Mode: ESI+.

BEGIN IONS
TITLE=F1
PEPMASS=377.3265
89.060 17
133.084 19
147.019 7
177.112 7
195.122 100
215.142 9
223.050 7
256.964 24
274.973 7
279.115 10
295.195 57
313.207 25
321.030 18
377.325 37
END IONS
[M+H]+ of C21H44O5; a weak lead is 2-[2-[2-(2-tridecoxyethoxy)ethoxy]ethoxy]ethanol, CCCCCCCCCCCCCOCCOCCOCCOCCO or something close to it. Eluted at 130 s.

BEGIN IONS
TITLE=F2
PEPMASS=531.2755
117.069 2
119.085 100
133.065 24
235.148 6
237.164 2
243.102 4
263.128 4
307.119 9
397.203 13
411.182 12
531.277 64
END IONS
Ion formula probably C33H39O6+. This ion alone may not settle the call. Confidence 0.67. Eluted at 131 s.
Peak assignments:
  m/z 119.085 C9H11+
  m/z 133.065 C9H9O+
  m/z 235.148 C18H19+
  m/z 263.128 C15H19O4+
  m/z 307.119 C16H19O6+
  m/z 397.203 C24H29O5+
  m/z 411.182 C24H27O6+
  m/z 531.277 C33H39O6+ (precursor)

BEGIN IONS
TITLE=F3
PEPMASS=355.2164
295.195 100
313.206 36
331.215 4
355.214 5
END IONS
Precursor loses C2H2O to 313.206, C2H4O2 to 295.195. No confident formula. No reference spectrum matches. Eluted at 133 s.

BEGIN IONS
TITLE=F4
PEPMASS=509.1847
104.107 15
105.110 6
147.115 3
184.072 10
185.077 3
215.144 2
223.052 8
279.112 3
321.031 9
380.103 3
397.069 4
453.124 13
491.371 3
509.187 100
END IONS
By mass alone: 104.107 C5H14NO+. Possible markers: 104.107 (choline). No confident formula. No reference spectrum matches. Eluted at 134 s.

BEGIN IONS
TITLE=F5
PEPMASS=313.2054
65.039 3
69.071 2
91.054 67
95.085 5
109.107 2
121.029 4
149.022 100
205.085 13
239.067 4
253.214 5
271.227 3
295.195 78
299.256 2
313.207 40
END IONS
Precursor loses H2O to 295.195. By mass alone: 91.054 C7H7+. Possible markers: 91.054 (benzyl or tropylium). No confident formula. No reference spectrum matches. Eluted at 135 s.

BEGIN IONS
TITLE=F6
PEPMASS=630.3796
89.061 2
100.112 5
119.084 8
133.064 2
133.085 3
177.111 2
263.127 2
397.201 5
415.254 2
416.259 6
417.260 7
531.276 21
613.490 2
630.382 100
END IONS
By mass alone: 100.112 C6H14N+, 89.061 C4H9O2+. Candidate ion formulas, none certain: C32H57NO9P+, score 0.25. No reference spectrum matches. Eluted at 137 s.

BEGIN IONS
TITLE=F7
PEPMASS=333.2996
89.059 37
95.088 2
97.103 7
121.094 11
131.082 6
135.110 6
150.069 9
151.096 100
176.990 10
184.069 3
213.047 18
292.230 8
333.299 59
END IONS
Likely formula C19H40O4 ([M+H]+, ion C19H41O4+). Confidence 0.73. Eluted at 137 s.
Peak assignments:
  m/z 151.096 C6H15O4+
  m/z 333.299 C19H41O4+ (precursor)
Structure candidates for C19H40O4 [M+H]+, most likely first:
  0.48 2-[2-(2-tridecoxyethoxy)ethoxy]ethanol, CCCCCCCCCCCCCOCCOCCOCCO
  0.04 2-[2-(2-tridecan-6-yloxyethoxy)ethoxy]ethanol, CCCCCCCC(CCCCC)OCCOCCOCCO
  0.03 2-[2-[2-(2-pentyloctoxy)ethoxy]ethoxy]ethanol, CCCCCCC(CCCCC)COCCOCCOCCO
  0.45 not listed

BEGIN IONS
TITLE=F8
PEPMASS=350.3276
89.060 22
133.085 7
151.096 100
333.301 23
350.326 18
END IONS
[M+NH4]+ of C19H40O4; a weak lead is 2-[2-(2-tridecoxyethoxy)ethoxy]ethanol, CCCCCCCCCCCCCOCCOCCOCCO or something close to it. Confidence 0.51. Eluted at 138 s.
Peak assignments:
  m/z 151.096 C6H15O4+
  m/z 333.301 C19H41O4+
  m/z 350.326 C19H44NO4+ (precursor)
Structure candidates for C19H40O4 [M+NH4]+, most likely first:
  0.51 2-[2-(2-tridecoxyethoxy)ethoxy]ethanol, CCCCCCCCCCCCCOCCOCCOCCO
  0.49 not listed

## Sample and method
Sample origin: Ovis aries
Material: plasma
Treatment: gestational BPA
Dose: low
Dataset: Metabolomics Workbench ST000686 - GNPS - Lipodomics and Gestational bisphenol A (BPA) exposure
Keywords: Metabolomics Workbench, ST000686, MS analysis
